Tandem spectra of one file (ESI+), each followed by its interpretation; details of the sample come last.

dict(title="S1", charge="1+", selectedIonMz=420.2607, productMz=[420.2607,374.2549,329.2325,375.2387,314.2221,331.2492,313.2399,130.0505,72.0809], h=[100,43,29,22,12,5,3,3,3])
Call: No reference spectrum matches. Candidate ion formulas, none certain: C20H38NO8+ (score 0.19, explains 81%). Mass differences fit CH3NO to 375.2387, CH2O2 to 374.2549. Fragments with one fitting formula: 130.0505 C5H8NO3+, 72.0809 C4H10N+. RT 115 s.

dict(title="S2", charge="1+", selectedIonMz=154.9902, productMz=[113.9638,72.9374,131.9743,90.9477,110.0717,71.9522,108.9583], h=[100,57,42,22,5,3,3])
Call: Reads as inorganic or metal-containing ion. Estimated probability 0.80. RT 115 s.

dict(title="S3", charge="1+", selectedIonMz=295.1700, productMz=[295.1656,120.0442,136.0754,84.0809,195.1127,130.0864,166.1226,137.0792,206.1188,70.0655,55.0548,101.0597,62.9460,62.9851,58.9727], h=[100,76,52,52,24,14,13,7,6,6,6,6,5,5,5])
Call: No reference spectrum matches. No confident formula. Fragments with one fitting formula: 130.0864 C6H12NO2+, 101.0597 C5H9O2+, 84.0809 C5H10N+, 70.0655 C4H8N+, 55.0548 C4H7+. RT 116 s.

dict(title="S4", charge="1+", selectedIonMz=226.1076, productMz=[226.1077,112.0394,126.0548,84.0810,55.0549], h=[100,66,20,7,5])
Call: Ion formula probably C11H16NO4+. Estimated probability 0.79. RT 117 s.
Fragment ions: 55.0549: C4H7+; 84.0810: C5H10N+; 112.0394: C5H6NO2+; 126.0548: C6H8NO2+; 226.1077: C11H16NO4+ precursor

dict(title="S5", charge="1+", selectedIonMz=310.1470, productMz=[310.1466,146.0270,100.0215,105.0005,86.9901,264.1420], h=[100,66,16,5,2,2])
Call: Ion formula probably C16H24NO3S+. A better scan would help confirm this. Estimated probability 0.76. RT 117 s.
Fragment ions: 100.0215: C4H6NS+; 105.0005: C3H5O2S+; 146.0270: C5H8NO2S+; 310.1466: C16H24NO3S+ precursor

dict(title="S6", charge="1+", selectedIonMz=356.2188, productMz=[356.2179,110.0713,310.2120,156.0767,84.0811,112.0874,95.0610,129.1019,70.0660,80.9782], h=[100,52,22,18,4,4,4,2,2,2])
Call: Ion formula probably C17H30N3O5+. A better scan would help confirm this. Estimated probability 0.81. RT 117 s.
Fragment ions: 84.0811: C5H10N+; 95.0610: C5H7N2+; 110.0713: C5H8N3+; 112.0874: C5H10N3+; 129.1019: C6H13N2O+; 156.0767: C6H10N3O2+; 310.2120: C16H28N3O3+ (loss of CH2O2); 356.2179: C17H30N3O5+ precursor

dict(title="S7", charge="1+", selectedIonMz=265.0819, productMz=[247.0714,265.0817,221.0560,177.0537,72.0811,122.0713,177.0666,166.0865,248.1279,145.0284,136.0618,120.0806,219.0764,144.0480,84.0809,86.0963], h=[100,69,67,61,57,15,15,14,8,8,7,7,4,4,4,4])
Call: Ion formula probably C12H13N2O5+. Estimated probability 0.64. RT 118 s.
Fragment ions: 120.0806: C8H10N+; 145.0284: C9H5O2+; 166.0865: C9H12NO2+ (loss of C3HNO3); 177.0537: C10H9O3+ (loss of C2H4N2O2); 177.0666: C9H9N2O2+ (loss of C3H4O3); 219.0764: C11H11N2O3+ (loss of CH2O2); 221.0560: C10H9N2O4+ (loss of C2H4O); 247.0714: C12H11N2O4+ (loss of H2O); 265.0817: C12H13N2O5+ precursor

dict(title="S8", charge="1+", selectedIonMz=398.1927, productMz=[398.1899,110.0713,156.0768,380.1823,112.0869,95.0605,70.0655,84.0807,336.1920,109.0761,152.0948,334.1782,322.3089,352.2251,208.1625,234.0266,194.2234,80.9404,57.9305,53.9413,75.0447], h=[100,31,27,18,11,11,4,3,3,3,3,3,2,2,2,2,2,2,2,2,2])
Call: C18H28N3O7+; most likely C18H27N3O7 as [M+H]+. No structure assigned. A better scan would help confirm this. Estimated probability 0.82. RT 118 s.
Fragment ions: 70.0655: C4H8N+; 75.0447: C3H7O2+; 84.0807: C5H10N+; 95.0605: C5H7N2+; 109.0761: C6H9N2+; 110.0713: C5H8N3+; 112.0869: C5H10N3+; 156.0768: C6H10N3O2+; 336.1920: C17H26N3O4+ (loss of CH2O3); 380.1823: C18H26N3O6+ (loss of H2O); 398.1899: C18H28N3O7+ precursor

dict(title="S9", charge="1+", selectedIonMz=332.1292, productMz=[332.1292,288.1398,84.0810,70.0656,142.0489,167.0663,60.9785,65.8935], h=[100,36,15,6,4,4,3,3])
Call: Ion formula probably C16H23NNaO3S+. This ion alone may not settle the call. Estimated probability 0.70. RT 118 s.
Fragment ions: 70.0656: C4H8N+; 84.0810: C5H10N+; 142.0489: C6H8NO3+; 288.1398: C15H23NNaOS+ (loss of CO2); 332.1292: C16H23NNaO3S+ precursor

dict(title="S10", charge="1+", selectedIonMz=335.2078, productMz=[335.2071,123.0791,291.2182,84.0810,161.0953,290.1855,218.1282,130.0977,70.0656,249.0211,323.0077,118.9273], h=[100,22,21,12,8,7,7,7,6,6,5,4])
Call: Ion formula probably C17H27N4O3+. A better scan would help confirm this. Estimated probability 0.81. RT 119 s.
Fragment ions: 70.0656: C4H8N+; 84.0810: C5H10N+; 123.0791: C6H9N3+•; 130.0977: C5H12N3O+; 161.0953: C11H13O+; 218.1282: C12H16N3O+; 290.1855: C16H24N3O2+ (loss of CH3NO); 291.2182: C16H27N4O+ (loss of CO2); 335.2071: C17H27N4O3+ precursor

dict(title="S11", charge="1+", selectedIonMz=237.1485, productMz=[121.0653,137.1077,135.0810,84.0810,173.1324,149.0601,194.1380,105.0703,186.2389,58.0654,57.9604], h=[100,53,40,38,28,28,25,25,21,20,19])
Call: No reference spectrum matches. No confident formula. Mass differences fit CH2O2 + H2O to 173.1324. Fragments with one fitting formula: 173.1324 C13H17+, 135.0810 C9H11O+, 121.0653 C8H9O+, 105.0703 C8H9+, 84.0810 C5H10N+, 58.0654 C3H8N+. RT 119 s.

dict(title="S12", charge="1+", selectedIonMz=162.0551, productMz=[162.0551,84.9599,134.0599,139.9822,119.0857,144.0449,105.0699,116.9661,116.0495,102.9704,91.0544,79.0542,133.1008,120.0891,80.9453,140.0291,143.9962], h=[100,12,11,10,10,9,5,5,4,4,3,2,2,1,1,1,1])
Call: The ion is C9H8NO2+. A better scan would help confirm this. RT 120 s.

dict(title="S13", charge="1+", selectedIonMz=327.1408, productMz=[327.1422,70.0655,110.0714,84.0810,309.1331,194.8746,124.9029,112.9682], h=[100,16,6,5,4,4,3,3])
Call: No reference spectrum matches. Candidate ion formulas, none certain: C12H19N6O5+ (score 0.14, explains 53%). Fragments with one fitting formula: 110.0714 C5H8N3+, 84.0810 C5H10N+, 70.0655 C4H8N+. RT 120 s.

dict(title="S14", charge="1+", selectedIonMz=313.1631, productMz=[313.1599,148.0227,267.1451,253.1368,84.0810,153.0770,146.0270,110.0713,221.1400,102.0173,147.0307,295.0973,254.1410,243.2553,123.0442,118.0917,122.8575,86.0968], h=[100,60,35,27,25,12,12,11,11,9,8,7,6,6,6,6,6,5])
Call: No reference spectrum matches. No confident formula. Fragments with one fitting formula: 153.0770 C6H9N4O+, 123.0442 C7H7O2+, 110.0713 C5H8N3+, 86.0968 C5H12N+, 84.0810 C5H10N+. RT 121 s.

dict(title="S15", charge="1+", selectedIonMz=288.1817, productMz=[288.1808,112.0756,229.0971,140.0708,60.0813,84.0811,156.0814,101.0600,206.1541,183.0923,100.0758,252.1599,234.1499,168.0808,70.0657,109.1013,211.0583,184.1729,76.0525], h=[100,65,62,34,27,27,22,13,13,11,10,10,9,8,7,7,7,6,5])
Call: Ion formula probably C14H26NO5+. A better scan would help confirm this. Estimated probability 0.66. RT 122 s.
Fragment ions: 60.0813: C3H10N+; 70.0657: C4H8N+; 84.0811: C5H10N+; 100.0758: C5H10NO+; 101.0600: C5H9O2+; 109.1013: C8H13+; 112.0756: C6H10NO+; 140.0708: C7H10NO2+; 156.0814: C11H10N+; 206.1541: C13H20NO+ (loss of CH6O4); 234.1499: C14H20NO2+ (loss of 3 H2O); 252.1599: C14H22NO3+ (loss of 2 H2O); 288.1808: C14H26NO5+ precursor

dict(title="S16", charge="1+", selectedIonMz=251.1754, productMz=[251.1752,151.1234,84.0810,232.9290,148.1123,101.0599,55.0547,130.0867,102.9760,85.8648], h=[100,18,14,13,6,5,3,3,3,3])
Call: Ion formula probably C14H23N2O2+. A better scan would help confirm this. Estimated probability 0.82. RT 122 s.
Fragment ions: 55.0547: C4H7+; 84.0810: C5H10N+; 101.0599: C5H9O2+; 130.0867: C6H12NO2+; 148.1123: C10H14N+; 151.1234: C9H15N2+; 251.1752: C14H23N2O2+ precursor

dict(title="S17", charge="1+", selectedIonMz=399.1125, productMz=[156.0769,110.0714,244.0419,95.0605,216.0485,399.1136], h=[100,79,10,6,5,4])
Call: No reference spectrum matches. No confident formula. Fragments with one fitting formula: 156.0769 C6H10N3O2+, 110.0714 C5H8N3+, 95.0605 C5H7N2+. RT 123 s.

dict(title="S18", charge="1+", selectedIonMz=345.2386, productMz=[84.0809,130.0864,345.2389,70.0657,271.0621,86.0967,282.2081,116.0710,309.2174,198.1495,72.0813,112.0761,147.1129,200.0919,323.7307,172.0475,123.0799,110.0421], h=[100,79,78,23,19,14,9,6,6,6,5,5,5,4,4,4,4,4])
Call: C17H33N2O5+; most likely C17H32N2O5 as [M+H]+. No structure assigned. Estimated probability 0.81. RT 123 s.
Chance of each structure for C17H32N2O5 [M+H]+: NCCCCC(NC(=O)CCCCCCCCCC(=O)O)C(=O)O (in silico): 15%; none of these: 85%
Fragment ions: 70.0657: C4H8N+; 72.0813: C4H10N+; 84.0809: C5H10N+; 86.0967: C5H12N+; 112.0761: C6H10NO+; 116.0710: C5H10NO2+; 130.0864: C6H12NO2+; 147.1129: C6H15N2O2+; 198.1495: C11H20NO2+; 200.0919: C9H14NO4+; 309.2174: C17H29N2O3+ (loss of 2 H2O); 345.2389: C17H33N2O5+ precursor

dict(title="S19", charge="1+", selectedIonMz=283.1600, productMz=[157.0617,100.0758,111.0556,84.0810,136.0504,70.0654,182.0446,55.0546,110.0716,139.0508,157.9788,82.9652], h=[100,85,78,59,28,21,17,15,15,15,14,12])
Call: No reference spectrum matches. No confident formula. Fragments with one fitting formula: 111.0556 C5H7N2O+, 100.0758 C5H10NO+, 84.0810 C5H10N+, 70.0654 C4H8N+, 55.0546 C4H7+. RT 123 s.

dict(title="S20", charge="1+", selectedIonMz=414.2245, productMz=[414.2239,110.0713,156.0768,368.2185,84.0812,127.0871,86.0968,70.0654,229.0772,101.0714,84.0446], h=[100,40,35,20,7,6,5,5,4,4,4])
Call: C19H32N3O7+; most likely C19H31N3O7 as [M+H]+. No structure assigned. Estimated probability 0.83. RT 124 s.
Fragment ions: 70.0654: C4H8N+; 84.0446: C4H6NO+; 84.0812: C5H10N+; 86.0968: C5H12N+; 101.0714: C4H9N2O+; 110.0713: C5H8N3+; 127.0871: C6H11N2O+; 156.0768: C6H10N3O2+; 368.2185: C18H30N3O5+ (loss of CH2O2); 414.2239: C19H32N3O7+ precursor

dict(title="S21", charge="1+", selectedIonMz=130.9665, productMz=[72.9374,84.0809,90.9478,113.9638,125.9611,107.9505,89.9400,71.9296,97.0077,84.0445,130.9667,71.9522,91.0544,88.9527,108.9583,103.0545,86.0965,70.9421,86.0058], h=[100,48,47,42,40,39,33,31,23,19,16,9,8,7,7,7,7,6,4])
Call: Reads as inorganic or metal-containing ion. Estimated probability 0.80. RT 124 s.

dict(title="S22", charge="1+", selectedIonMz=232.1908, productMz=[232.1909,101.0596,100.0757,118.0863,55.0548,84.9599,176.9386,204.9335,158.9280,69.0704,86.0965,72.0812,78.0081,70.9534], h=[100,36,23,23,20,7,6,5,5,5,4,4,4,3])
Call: Ion formula probably C12H26NO3+. Estimated probability 0.58. RT 125 s.
Fragment ions: 55.0548: C4H7+; 69.0704: C5H9+; 72.0812: C4H10N+; 86.0965: C5H12N+; 100.0757: C5H10NO+; 101.0596: C5H9O2+; 118.0863: C5H12NO2+; 232.1909: C12H26NO3+ precursor

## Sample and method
Organism: Mus musculus
Acquired on: Q Exactive
Preparation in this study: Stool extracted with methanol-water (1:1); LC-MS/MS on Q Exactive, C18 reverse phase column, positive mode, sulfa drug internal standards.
This injection: extract: methanol-water (1:1); treatment: MV; strain: C57BL/6N; latitude and longitude as deposited: 42.06 N, 87.67 W; time: pre sleep deprivation; method: C18 reverse phase, positive mode, Q Exactive; sleep: sleep deprivation; material: stool
Dataset: ONR Primary - Stool
Tags: sleep, GNPS, ONR, Stool, Metabolomics
MassIVE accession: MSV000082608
